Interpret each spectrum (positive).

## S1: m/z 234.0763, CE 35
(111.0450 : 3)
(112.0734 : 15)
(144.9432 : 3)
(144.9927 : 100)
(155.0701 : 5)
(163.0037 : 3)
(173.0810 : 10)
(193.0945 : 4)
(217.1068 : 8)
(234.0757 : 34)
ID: [M+Na]+ of C7H17NO4S; best candidate, uncertain: C[N+](C)(CCO)CCCS(=O)(=O)[O-]. Class: Organic sulfonic acids and derivatives. Estimated probability 0.59. RT 876 s.
Possible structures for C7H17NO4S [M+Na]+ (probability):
- 59% C[N+](C)(CCO)CCCS(=O)(=O)[O-]
- 41% none of these
Assigned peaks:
- 112.0734 = C4H11NNaO+
- 144.9927 = C3H6NaO3S+ loss of C4H11NO
- 234.0757 = C7H17NNaO4S+ precursor

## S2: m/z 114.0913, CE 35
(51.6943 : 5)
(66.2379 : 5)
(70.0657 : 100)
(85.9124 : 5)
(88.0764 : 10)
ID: Ion C6H12NO+, likely [M+H]+ of C6H11NO; structure open. Estimated probability 0.74. RT 844 s.
Assigned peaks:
- 70.0657 = C4H8N+ loss of C2H4O
- 88.0764 = C4H10NO+ loss of C2H2

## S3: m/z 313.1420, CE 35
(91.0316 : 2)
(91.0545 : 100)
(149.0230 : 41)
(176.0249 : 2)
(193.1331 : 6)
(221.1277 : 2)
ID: [M+H]+ of C19H20O4; probably Benzyl butyl phthalate, CCCCOC(=O)c1ccccc1C(=O)OCc1ccccc1 or a near isomer. Class: Benzene and substituted derivatives. Estimated probability 0.86. RT 834 s.
Possible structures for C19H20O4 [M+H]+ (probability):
- 86% Benzyl butyl phthalate, CCCCOC(=O)c1ccccc1C(=O)OCc1ccccc1
- 14% none of these
Assigned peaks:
- 91.0545 = C7H7+
- 149.0230 = C8H5O3+

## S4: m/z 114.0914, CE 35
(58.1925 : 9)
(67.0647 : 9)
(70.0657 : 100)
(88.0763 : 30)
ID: Ion C6H12NO+, likely [M+H]+ of C6H11NO; structure open. Estimated probability 0.77. RT 866 s.
Possible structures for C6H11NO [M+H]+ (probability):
- 26% 2,4,5-trimethyl-2,5-dihydro-1,3-oxazole, CC1=NC(C)OC1C
- 74% none of these
Assigned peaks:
- 70.0657 = C4H8N+ loss of C2H4O
- 88.0763 = C4H10NO+ loss of C2H2

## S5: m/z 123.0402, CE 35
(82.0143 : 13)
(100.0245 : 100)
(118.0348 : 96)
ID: Probably not a sample metabolite as such: magnesium adduct ion, MgC4H7N2O+. Estimated probability 0.90. RT 873 s.

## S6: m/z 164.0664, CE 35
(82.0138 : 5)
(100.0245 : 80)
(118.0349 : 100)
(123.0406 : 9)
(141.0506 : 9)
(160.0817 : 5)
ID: Probably not a sample metabolite as such: magnesium adduct ion, MgC6H10N3O+. Estimated probability 0.56. RT 826 s.

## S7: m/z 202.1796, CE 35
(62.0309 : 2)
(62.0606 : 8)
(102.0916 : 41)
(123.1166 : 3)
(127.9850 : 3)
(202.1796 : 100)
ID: [M+H]+ of C11H23NO2, probably 4-Hydroxy-1-(2-hydroxyethyl)-2,2,6,6-tetramethylpiperidine, CC1(C)CC(O)CC(C)(C)N1CCO. Class: Piperidines. Estimated probability 0.78. RT 879 s.
Possible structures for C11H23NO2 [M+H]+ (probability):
- 78% 4-Hydroxy-1-(2-hydroxyethyl)-2,2,6,6-tetramethylpiperidine, CC1(C)CC(O)CC(C)(C)N1CCO
- 4% 1-(2-hydroxyethyl)-2,2,5,6-tetramethylpiperidin-4-ol, CC1C(O)CC(C)(C)N(CCO)C1C
- 4% 1-(2-hydroxyethyl)-2,2,5,5-tetramethylpiperidin-4-ol, CC1(C)CN(CCO)C(C)(C)CC1O
- 14% none of these
Assigned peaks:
- 62.0606 = C2H8NO+
- 102.0916 = C5H12NO+
- 123.1166 = C9H15+ loss of C2H9NO2
- 202.1796 = C11H24NO2+ precursor

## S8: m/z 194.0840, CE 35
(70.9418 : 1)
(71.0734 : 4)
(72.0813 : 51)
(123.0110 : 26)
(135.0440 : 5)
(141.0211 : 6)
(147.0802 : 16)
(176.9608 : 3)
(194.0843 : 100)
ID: Tentative composition C7H16NO3S+. Estimated probability 0.77. RT 894 s.
Assigned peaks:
- 72.0813 = C4H10N+
- 123.0110 = C3H7O3S+ loss of C4H9N
- 194.0843 = C7H16NO3S+ precursor

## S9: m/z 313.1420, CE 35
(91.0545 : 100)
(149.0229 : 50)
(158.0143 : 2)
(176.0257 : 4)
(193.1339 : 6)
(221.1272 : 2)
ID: [M+H]+ of C19H20O4; probably Benzyl butyl phthalate, CCCCOC(=O)c1ccccc1C(=O)OCc1ccccc1 or a near isomer. Class: Benzene and substituted derivatives. Estimated probability 0.86. RT 890 s.
Possible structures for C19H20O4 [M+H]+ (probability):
- 86% Benzyl butyl phthalate, CCCCOC(=O)c1ccccc1C(=O)OCc1ccccc1
- 14% none of these
Assigned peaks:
- 91.0545 = C7H7+
- 149.0229 = C8H5O3+

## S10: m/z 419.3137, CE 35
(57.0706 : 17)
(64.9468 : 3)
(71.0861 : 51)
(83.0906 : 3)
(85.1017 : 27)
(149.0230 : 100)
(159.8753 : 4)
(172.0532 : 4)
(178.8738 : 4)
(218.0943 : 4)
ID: Formula candidates: C26H43O4+ 0.84. Under C26H43O4+: main product ions: 149.0230 C8H5O3+, 85.1017 C6H13+, 71.0861 C5H11+, 57.0706 C4H9+. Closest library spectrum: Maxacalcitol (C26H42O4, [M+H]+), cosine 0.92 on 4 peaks; too weak to name it. RT 844 s.

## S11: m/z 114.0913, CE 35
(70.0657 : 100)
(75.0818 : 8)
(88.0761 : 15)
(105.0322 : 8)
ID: Ion C6H12NO+, likely [M+H]+ of C6H11NO; structure open. Estimated probability 0.75. RT 890 s.
Possible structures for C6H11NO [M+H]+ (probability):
- 26% 2,4,5-trimethyl-2,5-dihydro-1,3-oxazole, CC1=NC(C)OC1C
- 74% none of these
Assigned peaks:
- 70.0657 = C4H8N+ loss of C2H4O
- 88.0761 = C4H10NO+ loss of C2H2

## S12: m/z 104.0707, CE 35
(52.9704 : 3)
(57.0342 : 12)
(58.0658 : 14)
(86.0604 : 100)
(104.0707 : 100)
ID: [M+H]+ of C4H9NO2; best candidate, uncertain: 3-aminoisobutanoic acid, CC(CN)C(=O)O. Estimated probability 0.62. RT 883 s.
Possible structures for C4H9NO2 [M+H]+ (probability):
- 62% 3-aminoisobutanoic acid, CC(CN)C(=O)O
- 38% none of these
Assigned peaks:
- 57.0342 = C3H5O+ loss of CH5NO
- 58.0658 = C3H8N+ loss of CH2O2
- 86.0604 = C4H8NO+ loss of H2O
- 104.0707 = C4H10NO2+ precursor

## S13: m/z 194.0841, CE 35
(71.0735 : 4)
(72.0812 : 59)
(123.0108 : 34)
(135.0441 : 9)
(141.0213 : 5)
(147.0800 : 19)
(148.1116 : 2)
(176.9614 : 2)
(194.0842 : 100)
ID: Tentative composition C7H16NO3S+. Estimated probability 0.77. RT 869 s.
Assigned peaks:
- 72.0812 = C4H10N+
- 123.0108 = C3H7O3S+ loss of C4H9N
- 194.0842 = C7H16NO3S+ precursor

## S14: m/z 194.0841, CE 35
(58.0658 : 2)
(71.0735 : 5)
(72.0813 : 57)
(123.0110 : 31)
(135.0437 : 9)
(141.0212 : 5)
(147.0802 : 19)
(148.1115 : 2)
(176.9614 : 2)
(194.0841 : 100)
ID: Tentative composition C7H16NO3S+. Estimated probability 0.77. RT 844 s.
Assigned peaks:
- 72.0813 = C4H10N+
- 123.0110 = C3H7O3S+ loss of C4H9N
- 194.0841 = C7H16NO3S+ precursor

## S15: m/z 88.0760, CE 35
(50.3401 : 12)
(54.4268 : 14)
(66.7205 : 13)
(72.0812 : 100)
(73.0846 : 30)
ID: The ion is C4H10NO+. RT 851 s.

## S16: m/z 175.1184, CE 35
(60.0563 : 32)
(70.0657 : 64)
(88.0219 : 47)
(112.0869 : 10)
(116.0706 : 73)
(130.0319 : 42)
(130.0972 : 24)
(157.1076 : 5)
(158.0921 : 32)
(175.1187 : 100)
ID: [M+H]+ of C6H14N4O2; best candidate, uncertain: Arginine, NC(N)=NCCCC(N)C(=O)O. Class: Carboxylic acids and derivatives. Estimated probability 0.69. RT 848 s.
Possible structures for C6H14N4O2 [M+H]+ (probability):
- 69% Arginine, NC(N)=NCCCC(N)C(=O)O
- 31% none of these
Assigned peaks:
- 70.0657 = C4H8N+
- 112.0869 = C5H10N3+ loss of CH5NO2
- 116.0706 = C5H10NO2+ loss of CH5N3
- 130.0972 = C5H12N3O+ loss of CH3NO
- 157.1076 = C6H13N4O+ loss of H2O
- 158.0921 = C6H12N3O2+ loss of NH3
- 175.1187 = C6H15N4O2+ precursor

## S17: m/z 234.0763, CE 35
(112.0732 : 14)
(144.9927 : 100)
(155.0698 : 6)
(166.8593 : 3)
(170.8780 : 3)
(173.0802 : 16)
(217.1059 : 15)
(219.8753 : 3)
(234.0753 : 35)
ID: [M+Na]+ of C7H17NO4S; best candidate, uncertain: C[N+](C)(CCO)CCCS(=O)(=O)[O-]. Class: Organic sulfonic acids and derivatives. Estimated probability 0.59. RT 855 s.
Possible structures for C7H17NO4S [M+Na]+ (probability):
- 59% C[N+](C)(CCO)CCCS(=O)(=O)[O-]
- 41% none of these
Assigned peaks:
- 112.0732 = C4H11NNaO+
- 144.9927 = C3H6NaO3S+ loss of C4H11NO
- 234.0753 = C7H17NNaO4S+ precursor

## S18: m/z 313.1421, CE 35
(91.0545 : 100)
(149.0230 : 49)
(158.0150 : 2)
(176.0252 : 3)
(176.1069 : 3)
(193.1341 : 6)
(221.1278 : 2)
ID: [M+H]+ of C19H20O4; probably Benzyl butyl phthalate, CCCCOC(=O)c1ccccc1C(=O)OCc1ccccc1 or a near isomer. Class: Benzene and substituted derivatives. Estimated probability 0.86. RT 858 s.
Possible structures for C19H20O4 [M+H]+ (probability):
- 86% Benzyl butyl phthalate, CCCCOC(=O)c1ccccc1C(=O)OCc1ccccc1
- 14% none of these
Assigned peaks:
- 91.0545 = C7H7+
- 149.0230 = C8H5O3+

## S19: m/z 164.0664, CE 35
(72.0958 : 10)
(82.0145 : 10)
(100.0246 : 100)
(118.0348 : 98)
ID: Probably not a sample metabolite as such: magnesium adduct ion, MgC6H10N3O+. Estimated probability 0.57. RT 872 s.

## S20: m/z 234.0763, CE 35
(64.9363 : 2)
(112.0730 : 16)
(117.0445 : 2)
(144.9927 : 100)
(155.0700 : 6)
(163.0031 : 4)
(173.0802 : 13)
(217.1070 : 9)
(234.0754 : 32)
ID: [M+Na]+ of C7H17NO4S; best candidate, uncertain: C[N+](C)(CCO)CCCS(=O)(=O)[O-]. Class: Organic sulfonic acids and derivatives. Estimated probability 0.59. RT 830 s.
Possible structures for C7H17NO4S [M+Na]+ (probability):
- 59% C[N+](C)(CCO)CCCS(=O)(=O)[O-]
- 41% none of these
Assigned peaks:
- 112.0730 = C4H11NNaO+
- 144.9927 = C3H6NaO3S+ loss of C4H11NO
- 163.0031 = C3H8NaO4S+ loss of C4H9N
- 234.0754 = C7H17NNaO4S+ precursor

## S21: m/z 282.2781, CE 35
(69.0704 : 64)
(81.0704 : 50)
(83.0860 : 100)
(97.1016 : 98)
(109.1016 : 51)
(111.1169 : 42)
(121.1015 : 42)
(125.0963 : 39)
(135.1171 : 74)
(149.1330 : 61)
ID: Ion C18H36NO+, likely [M+H]+ of C18H35NO; structure open. Class: Fatty Acyls. Estimated probability 0.72. RT 869 s.
Assigned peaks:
- 69.0704 = C5H9+
- 81.0704 = C6H9+
- 83.0860 = C6H11+
- 97.1016 = C7H13+
- 109.1016 = C8H13+
- 111.1169 = C8H15+
- 121.1015 = C9H13+
- 125.0963 = C8H13O+
- 135.1171 = C10H15+
- 149.1330 = C11H17+

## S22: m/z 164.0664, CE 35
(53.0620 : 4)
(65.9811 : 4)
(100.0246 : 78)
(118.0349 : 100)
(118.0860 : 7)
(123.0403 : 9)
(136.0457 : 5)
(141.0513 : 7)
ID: Probably not a sample metabolite as such: magnesium adduct ion, MgC6H10N3O+. Estimated probability 0.65. RT 897 s.

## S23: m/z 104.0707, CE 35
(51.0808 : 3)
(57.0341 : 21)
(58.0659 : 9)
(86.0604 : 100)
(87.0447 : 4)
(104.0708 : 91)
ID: [M+H]+ of C4H9NO2; best candidate, uncertain: 3-aminoisobutanoic acid, CC(CN)C(=O)O. Estimated probability 0.62. RT 858 s.
Possible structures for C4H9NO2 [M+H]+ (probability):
- 62% 3-aminoisobutanoic acid, CC(CN)C(=O)O
- 38% none of these
Assigned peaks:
- 57.0341 = C3H5O+ loss of CH5NO
- 58.0659 = C3H8N+ loss of CH2O2
- 86.0604 = C4H8NO+ loss of H2O
- 87.0447 = C4H7O2+ loss of NH3
- 104.0708 = C4H10NO2+ precursor

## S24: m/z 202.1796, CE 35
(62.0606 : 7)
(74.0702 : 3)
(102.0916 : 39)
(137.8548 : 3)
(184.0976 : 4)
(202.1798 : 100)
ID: [M+H]+ of C11H23NO2, probably 4-Hydroxy-1-(2-hydroxyethyl)-2,2,6,6-tetramethylpiperidine, CC1(C)CC(O)CC(C)(C)N1CCO. Estimated probability 0.77. RT 841 s.
Possible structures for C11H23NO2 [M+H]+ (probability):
- 77% 4-Hydroxy-1-(2-hydroxyethyl)-2,2,6,6-tetramethylpiperidine, CC1(C)CC(O)CC(C)(C)N1CCO
- 23% none of these
Assigned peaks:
- 62.0606 = C2H8NO+
- 102.0916 = C5H12NO+
- 202.1798 = C11H24NO2+ precursor

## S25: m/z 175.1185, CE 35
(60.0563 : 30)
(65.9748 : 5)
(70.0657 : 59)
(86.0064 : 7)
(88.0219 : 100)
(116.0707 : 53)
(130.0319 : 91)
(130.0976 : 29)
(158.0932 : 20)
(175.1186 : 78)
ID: [M+H]+ of C6H14N4O2, probably Arginine, NC(N)=NCCCC(N)C(=O)O. RT 893 s.

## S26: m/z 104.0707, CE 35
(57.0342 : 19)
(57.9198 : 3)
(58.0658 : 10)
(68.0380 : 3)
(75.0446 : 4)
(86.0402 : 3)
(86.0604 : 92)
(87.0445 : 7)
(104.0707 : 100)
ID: [M+H]+ of C4H9NO2; best candidate, uncertain: 3-aminoisobutanoic acid, CC(CN)C(=O)O. Estimated probability 0.62. RT 833 s.
Possible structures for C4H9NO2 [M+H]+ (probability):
- 62% 3-aminoisobutanoic acid, CC(CN)C(=O)O
- 38% none of these
Assigned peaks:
- 57.0342 = C3H5O+ loss of CH5NO
- 58.0658 = C3H8N+ loss of CH2O2
- 75.0446 = C3H7O2+ loss of CH3N
- 86.0604 = C4H8NO+ loss of H2O
- 87.0445 = C4H7O2+ loss of NH3
- 104.0707 = C4H10NO2+ precursor

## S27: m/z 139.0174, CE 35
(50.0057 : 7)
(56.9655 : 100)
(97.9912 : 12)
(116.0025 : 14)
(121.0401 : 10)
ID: Probably not a sample metabolite as such: calcium adduct ion, CaC4H7N2O+. A better scan would help confirm this. Estimated probability 0.90. RT 880 s.

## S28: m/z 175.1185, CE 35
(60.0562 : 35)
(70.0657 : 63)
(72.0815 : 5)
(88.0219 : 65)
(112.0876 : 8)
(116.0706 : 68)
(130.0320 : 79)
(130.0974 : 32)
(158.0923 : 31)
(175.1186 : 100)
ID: [M+H]+ of C6H14N4O2, probably Arginine, NC(N)=NCCCC(N)C(=O)O. Class: Carboxylic acids and derivatives. Estimated probability 0.89. RT 869 s.
Possible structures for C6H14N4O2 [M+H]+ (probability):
- 89% Arginine, NC(N)=NCCCC(N)C(=O)O
- 11% none of these
Assigned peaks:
- 70.0657 = C4H8N+
- 72.0815 = C4H10N+
- 112.0876 = C5H10N3+ loss of CH5NO2
- 116.0706 = C5H10NO2+ (piece *CCCC(N)C(=O)O)
- 130.0974 = C5H12N3O+ loss of CH3NO
- 158.0923 = C6H12N3O2+ loss of NH3
- 175.1186 = C6H15N4O2+ precursor

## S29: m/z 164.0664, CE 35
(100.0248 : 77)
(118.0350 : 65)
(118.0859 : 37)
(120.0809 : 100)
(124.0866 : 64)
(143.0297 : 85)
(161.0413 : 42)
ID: Probably not a sample metabolite as such: magnesium adduct ion, MgC6H10N3O+. A better scan would help confirm this. Estimated probability 0.85. RT 848 s.

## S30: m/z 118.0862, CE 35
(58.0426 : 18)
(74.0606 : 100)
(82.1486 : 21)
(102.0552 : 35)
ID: The ion is C5H12NO2+. Estimated probability 0.96. RT 862 s.
Assigned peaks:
- 74.0606 = C3H8NO+ loss of C2H4O
- 102.0552 = C4H8NO2+ loss of CH4

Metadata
Organism or sample type: Mus musculus
MS platform: Thermo Q Exactive Orbitrap
Preparation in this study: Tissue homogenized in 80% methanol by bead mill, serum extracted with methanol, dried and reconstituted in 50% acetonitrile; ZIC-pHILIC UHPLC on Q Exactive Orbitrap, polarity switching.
Health: normal pregnancy (euglycemic)
Genotype: wild type dam
Material: fetal brain
Treatment: 13C-glucose infusion of dam for 3 hours
Time: embryonic day 10
Title: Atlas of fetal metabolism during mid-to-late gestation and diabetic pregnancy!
